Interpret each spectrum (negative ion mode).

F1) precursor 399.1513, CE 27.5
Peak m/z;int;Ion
57.0345;5;C3H5O-
59.0139;15;C2H3O2-
71.0139;49;C3H3O2-
71.0502;5;C4H7O-
72.9932;16;C2HO3-
85.0295;5;C4H5O2-
87.0088;25;C3H3O3-
101.0245;6;C4H5O3-
101.0609;29;C5H9O2-
115.0038;9;C4H3O4-
129.0195;6;C5H5O4-
147.0302;30;C5H7O5-
147.0665;100;C6H11O4-
207.0876;9;C8H15O6-
339.1301;13;C13H23O10- (C2H4O2 lost)
Annotation: Ion formula probably C15H27O12-. (p = 0.58).

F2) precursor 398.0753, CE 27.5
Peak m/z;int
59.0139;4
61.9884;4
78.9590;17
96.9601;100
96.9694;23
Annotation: Likely inorganic or metal-containing ion. (p = 0.65).

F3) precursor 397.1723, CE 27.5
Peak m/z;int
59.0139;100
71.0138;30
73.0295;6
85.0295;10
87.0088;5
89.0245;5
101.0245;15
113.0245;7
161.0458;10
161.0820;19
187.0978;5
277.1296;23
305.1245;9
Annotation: Formula candidates: C16H29O11- (score 0.61, explains 100%). Assuming C16H29O11-: assigned ions: 305.1245 C13H21O8-, 277.1296 C12H21O7-, 187.0978 C9H15O4-, 161.0820 C7H13O4-, 161.0458 C6H9O5-, 113.0245 C5H5O3-, 101.0245 C4H5O3-, 89.0245 C3H5O3-, 87.0088 C3H3O3-, 85.0295 C4H5O2-, 73.0295 C3H5O2-, 71.0138 C3H3O2-, 59.0139 C2H3O2-. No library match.

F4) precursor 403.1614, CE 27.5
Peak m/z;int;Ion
59.0139;86;C2H3O2-
61.9884;100;
68.9958;9;
71.0138;21;C3H3O2-
73.0297;6;C3H5O2-
85.0296;10;C4H5O2-
89.0246;9;C3H5O3-
96.9602;7;
101.0245;13;C4H5O3-
112.9862;6;
113.0246;8;C5H5O3-
121.0662;6;C8H9O-
163.0766;8;C10H11O2-
180.0792;7;
181.0506;9;C9H9O4-
181.0876;7;C10H13O3-
403.1616;93;precursor
Annotation: Ion formula probably C18H27O10-. (p = 0.78).

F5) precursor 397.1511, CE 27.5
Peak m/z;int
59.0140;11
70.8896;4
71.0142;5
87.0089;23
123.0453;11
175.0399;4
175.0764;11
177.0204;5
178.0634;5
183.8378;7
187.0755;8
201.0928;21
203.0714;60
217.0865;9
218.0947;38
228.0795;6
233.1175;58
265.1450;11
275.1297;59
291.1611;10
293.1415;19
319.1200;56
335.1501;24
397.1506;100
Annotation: Formula candidates: C19H25O9- (score 0.65, explains 86%); C20H21N4O5- (score 0.35, explains 94%). Top candidate: [M-H]- of C19H26O9. Assuming C19H25O9-: main product ions: 335.1501 C18H23O6-, 319.1200 C17H19O6-, 291.1611 C17H23O4-, 275.1297 C16H19O4-, 265.1450 C15H21O4-, 233.1175 C14H17O3-, 217.0865 C13H13O3-, 203.0714 C12H11O3-, 201.0928 C13H13O2-, 177.0204 C9H5O4-, 175.0764 C11H11O2-, 175.0399 C10H7O3-, 123.0453 C7H7O2-, 87.0089 C3H3O3-, 71.0142 C3H3O2-, 59.0140 C2H3O2-. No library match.

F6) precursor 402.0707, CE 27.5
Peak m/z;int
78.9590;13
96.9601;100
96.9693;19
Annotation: Likely inorganic or metal-containing ion. (p = 0.65).

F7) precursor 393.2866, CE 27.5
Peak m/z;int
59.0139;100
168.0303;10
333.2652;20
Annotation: Mass differences fit C2H4O2 to 333.2652. Formula candidates: C21H37N4O3- (score 0.72, explains 78%). Top candidate: [M-H]- of C21H38N4O3. Assuming C21H37N4O3-: fragments: 333.2652 C19H33N4O-, 59.0139 C2H3O2-. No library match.

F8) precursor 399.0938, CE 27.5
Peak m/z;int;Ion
59.0139;5;C2H3O2-
177.0194;100;C9H5O4-
Annotation: Ion formula probably C17H19O11-. (p = 0.60).

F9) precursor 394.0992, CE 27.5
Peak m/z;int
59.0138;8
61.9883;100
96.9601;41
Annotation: Small ions: 59.0138 C2H3O2-. Formula candidates: C17H21N3O4PS- (score 0.10, explains 85%). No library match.

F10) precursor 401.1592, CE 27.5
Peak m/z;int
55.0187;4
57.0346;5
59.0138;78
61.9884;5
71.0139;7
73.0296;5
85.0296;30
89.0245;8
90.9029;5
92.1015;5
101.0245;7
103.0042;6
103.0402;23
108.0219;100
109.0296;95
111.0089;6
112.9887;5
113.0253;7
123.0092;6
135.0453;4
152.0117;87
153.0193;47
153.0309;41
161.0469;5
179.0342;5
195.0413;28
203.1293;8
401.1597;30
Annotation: Small ions: 153.0309 C6H5N2O3-, 113.0253 C5H5O3-, 111.0089 C5H3O3-, 109.0296 C6H5O2-, 103.0402 C4H7O3-, 103.0042 C3H3O4-, 101.0245 C4H5O3-, 89.0245 C3H5O3-, 85.0296 C4H5O2-, 71.0139 C3H3O2-, 59.0138 C2H3O2-. Formula: undetermined. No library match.

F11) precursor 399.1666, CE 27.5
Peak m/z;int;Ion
59.0138;40;C2H3O2-
71.0139;13;C3H3O2-
85.0295;10;C4H5O2-
87.0088;14;C3H3O3-
89.0244;9;C3H5O3-
101.0245;5;C4H5O3-
111.0089;8;C5H3O3-
137.0972;9;C9H13O-
155.1077;5;C9H15O2-
160.0896;27;C11H12O-•
175.1129;36;C12H15O-
201.1135;100;C10H17O4-
219.1027;26;C13H15O3-
249.0772;17;C13H13O5-
399.1682;25;precursor
Annotation: Likely formula C19H28O9 ([M-H]-, ion C19H27O9-). (p = 0.80).
Candidates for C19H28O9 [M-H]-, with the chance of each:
- Hexose +, CC1=CC(=O)CC(C)(C)C1(O)C=CC(=O)COC1OC(CO)C(O)C(O)C1O, p=0.15
- CC1=CC(=O)CC(C)(C)C1C=CC(OC1OC(CO)C(O)C(O)C1O)C(=O)O (in silico), p=0.03
- other, p=0.82

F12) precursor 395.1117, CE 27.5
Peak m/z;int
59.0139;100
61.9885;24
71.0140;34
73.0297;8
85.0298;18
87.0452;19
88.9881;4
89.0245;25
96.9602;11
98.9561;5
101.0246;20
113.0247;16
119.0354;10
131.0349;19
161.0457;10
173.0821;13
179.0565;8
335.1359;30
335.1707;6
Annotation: Small ions: 113.0247 C5H5O3-, 101.0246 C4H5O3-, 89.0245 C3H5O3-, 87.0452 C4H7O2-, 85.0298 C4H5O2-, 73.0297 C3H5O2-, 71.0140 C3H3O2-, 59.0139 C2H3O2-. Possible markers: 113.0247 (hexuronic acid or hexose fragment), 89.0245 (lactate). Formula candidates: C14H23N2O9S- (score 0.25, explains 94%). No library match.

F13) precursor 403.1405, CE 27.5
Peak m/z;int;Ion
143.0503;5;C10H7O-
182.0737;5;
185.0608;6;C12H9O2-
197.0974;5;C14H13O-
241.0872;100;C15H13O3-
Annotation: Likely Desoxyrhaponticin, COc1ccc(C=Cc2cc(O)cc(OC3OC(CO)C(O)C(O)C3O)c2)cc1 or a close isomer (C21H24O8, [M-H]-). Class: Stilbenes. (p = 0.78).

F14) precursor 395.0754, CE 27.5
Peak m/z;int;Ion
59.0138;42;C2H3O2-
61.9884;4;
71.0139;16;C3H3O2-
82.9544;8;ClO3-
85.0297;10;C4H5O2-
89.0244;13;C3H5O3-
96.9601;17;
98.9559;18;
101.0245;10;C4H5O3-
106.0428;4;
107.0503;9;C7H7O-
113.0246;10;C5H5O3-
116.9286;28;
123.0089;40;
138.0323;65;C7H6O3-•
147.0670;4;C6H11O4-
153.0560;20;C8H9O3-
166.9987;16;
173.0224;21;C4H10ClO5-
173.0820;9;C8H13O4-
182.0223;58;C8H6O5-•
197.0457;100;C9H9O5-
335.1707;7;
359.0983;15;C15H19O10- (HCl lost)
Annotation: Likely Glucosyringic acid, COc1cc(C(=O)O)cc(OC)c1OC1OC(CO)C(O)C(O)C1O or a close isomer (C15H20O10, [M+Cl]-). (p = 0.82).
Candidates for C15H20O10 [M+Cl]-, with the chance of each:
- Glucosyringic acid, COc1cc(C(=O)O)cc(OC)c1OC1OC(CO)C(O)C(O)C1O, p=0.21
- other, p=0.79

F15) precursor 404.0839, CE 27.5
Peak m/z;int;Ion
59.0139;8;C2H3O2-
61.9884;30;
133.0296;21;C8H5O2-
135.0453;8;C8H7O2-
161.0245;100;C9H5O3-
179.0354;15;C9H7O4-
341.0882;36;
Annotation: Ion formula probably C15H18NO12-. (p = 0.63).

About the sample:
Species named by the depositors: Cercis glabra
Instrument: Q Exactive
Project: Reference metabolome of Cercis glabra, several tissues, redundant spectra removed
